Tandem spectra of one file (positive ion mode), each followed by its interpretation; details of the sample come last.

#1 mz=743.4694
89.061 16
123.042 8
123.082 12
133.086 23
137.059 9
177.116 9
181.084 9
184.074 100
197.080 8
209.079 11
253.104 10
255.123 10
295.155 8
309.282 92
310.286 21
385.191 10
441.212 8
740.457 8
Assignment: Small ions: 89.061 C4H9O2+. Commonly read as 89.061 (polyethylene glycol unit), though other structures fit. It comes off at 8.1 min.

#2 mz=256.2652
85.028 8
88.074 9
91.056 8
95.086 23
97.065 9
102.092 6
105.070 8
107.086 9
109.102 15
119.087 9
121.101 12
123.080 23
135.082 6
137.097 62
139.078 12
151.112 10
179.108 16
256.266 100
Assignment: Candidate ion formulas, none certain: C16H34NO+ (score 0.37, explains 61%). It comes off at 8.3 min.

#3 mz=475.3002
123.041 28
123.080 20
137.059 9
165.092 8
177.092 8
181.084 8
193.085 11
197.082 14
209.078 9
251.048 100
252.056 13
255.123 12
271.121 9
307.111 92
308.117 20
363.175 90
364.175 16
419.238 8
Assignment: Likely formula C28H43O4P ([M+H]+, ion C28H44O4P+). It comes off at 8.4 min.

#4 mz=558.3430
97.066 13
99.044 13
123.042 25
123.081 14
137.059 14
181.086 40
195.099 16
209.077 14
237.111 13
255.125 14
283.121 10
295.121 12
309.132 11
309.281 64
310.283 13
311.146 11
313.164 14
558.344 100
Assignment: Small ions: 97.066 C6H9O+. Candidate ion formulas, none certain: C32H48NO7+ (score 0.27, explains 95%). It comes off at 8.7 min.

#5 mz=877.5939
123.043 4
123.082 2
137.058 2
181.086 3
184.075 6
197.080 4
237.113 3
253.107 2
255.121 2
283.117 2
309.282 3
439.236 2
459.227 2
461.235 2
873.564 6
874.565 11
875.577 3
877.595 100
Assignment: No annotation. It comes off at 8.8 min.

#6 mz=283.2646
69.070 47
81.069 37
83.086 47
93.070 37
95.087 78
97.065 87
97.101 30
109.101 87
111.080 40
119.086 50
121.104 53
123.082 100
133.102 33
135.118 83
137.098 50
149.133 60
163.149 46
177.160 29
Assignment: Likely formula C18H34O2 ([M+H]+, ion C18H35O2+). It comes off at 9.0 min.
Peak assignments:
  69.070 = C5H9+
  81.069 = C6H9+
  83.086 = C6H11+
  93.070 = C7H9+
  97.065 = C6H9O+
  97.101 = C7H13+
  109.101 = C8H13+
  111.080 = C7H11O+
  119.086 = C9H11+
  133.102 = C10H13+
  149.133 = C11H17+

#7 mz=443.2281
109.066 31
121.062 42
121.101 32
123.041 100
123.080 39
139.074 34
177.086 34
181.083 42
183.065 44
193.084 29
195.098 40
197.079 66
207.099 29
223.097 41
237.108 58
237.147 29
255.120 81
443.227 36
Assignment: Tentative composition C20H36NaO9+. This scan alone may not settle the call. It comes off at 9.3 min.
Peak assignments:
  109.066 = C7H9O+
  121.062 = C6H10NaO+
  121.101 = C9H13+
  177.086 = C9H14NaO2+
  183.065 = C9H11O4+
  223.097 = C12H15O4+
  443.227 = C20H36NaO9+ (precursor)

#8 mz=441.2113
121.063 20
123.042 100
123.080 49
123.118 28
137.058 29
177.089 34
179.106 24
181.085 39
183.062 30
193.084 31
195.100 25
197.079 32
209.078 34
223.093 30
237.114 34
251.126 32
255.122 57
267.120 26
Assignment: Small ions: 123.118 C9H15+. Candidate ion formulas, none certain: C20H34NaO9+ (score 0.13, explains 96%). It comes off at 9.4 min.

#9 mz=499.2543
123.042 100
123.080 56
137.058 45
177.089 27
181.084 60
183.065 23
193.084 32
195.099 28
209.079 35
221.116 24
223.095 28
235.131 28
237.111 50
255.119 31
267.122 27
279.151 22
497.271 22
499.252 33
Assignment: Likely formula C23H40O10 ([M+Na]+, ion C23H40NaO10+). This scan alone may not settle the call. It comes off at 9.5 min.
Peak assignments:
  183.065 = C9H11O4+
  499.252 = C23H40NaO10+ (precursor)

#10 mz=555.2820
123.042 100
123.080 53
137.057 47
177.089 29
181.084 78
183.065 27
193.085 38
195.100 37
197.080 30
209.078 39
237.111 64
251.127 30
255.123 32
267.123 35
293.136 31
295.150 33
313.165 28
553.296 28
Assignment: Candidate ion formulas, none certain: C28H43O11+ (score 0.18, explains 96%). It comes off at 9.6 min.

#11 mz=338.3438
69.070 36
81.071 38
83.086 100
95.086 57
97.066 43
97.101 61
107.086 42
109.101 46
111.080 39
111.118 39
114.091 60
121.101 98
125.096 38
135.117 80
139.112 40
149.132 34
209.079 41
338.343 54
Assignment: Likely formula C22H43NO ([M+H]+, ion C22H44NO+). Likely class: Fatty Acyls. It comes off at 9.7 min.
Peak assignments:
  69.070 = C5H9+
  81.071 = C6H9+
  83.086 = C6H11+
  95.086 = C7H11+
  97.066 = C6H9O+
  97.101 = C7H13+
  107.086 = C8H11+
  109.101 = C8H13+
  111.080 = C7H11O+
  111.118 = C8H15+
  114.091 = C6H12NO+
  121.101 = C9H13+
  125.096 = C8H13O+
  135.117 = C10H15+
  139.112 = C9H15O+
  149.132 = C11H17+
  338.343 = C22H44NO+ (precursor)

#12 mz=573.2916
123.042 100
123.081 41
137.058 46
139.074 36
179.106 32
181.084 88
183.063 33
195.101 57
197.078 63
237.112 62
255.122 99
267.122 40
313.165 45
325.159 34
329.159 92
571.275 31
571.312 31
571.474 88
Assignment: Candidate ion formulas, none certain: C28H45O12+ (score 0.23, explains 86%). It comes off at 9.7 min.

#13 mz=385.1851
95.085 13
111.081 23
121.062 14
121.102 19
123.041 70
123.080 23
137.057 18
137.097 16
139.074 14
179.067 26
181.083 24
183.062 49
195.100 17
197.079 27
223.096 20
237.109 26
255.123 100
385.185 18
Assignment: Small ions: 121.102 C9H13+. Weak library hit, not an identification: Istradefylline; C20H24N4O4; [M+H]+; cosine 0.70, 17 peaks. It comes off at 9.8 min.

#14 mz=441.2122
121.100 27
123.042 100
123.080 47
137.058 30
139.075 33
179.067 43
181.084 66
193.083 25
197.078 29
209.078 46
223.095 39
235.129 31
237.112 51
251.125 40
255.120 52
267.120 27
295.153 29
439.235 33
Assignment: Tentative composition C20H34NaO9+. This scan alone may not settle the call. It comes off at 9.9 min.
Peak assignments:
  139.075 = C8H11O2+
  179.067 = C8H12NaO3+
  193.083 = C9H14NaO3+

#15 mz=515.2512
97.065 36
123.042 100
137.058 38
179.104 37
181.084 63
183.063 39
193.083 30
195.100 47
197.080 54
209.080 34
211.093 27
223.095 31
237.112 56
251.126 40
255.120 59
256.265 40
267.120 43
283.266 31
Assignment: No annotation. It comes off at 9.9 min.

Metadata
Species named by the depositors: Homo sapiens
Acquired on: maXis
Extract: ethanol
Method: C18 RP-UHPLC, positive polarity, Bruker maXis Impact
Project: CIAO C18-LC-MS/MS Positive Polarity
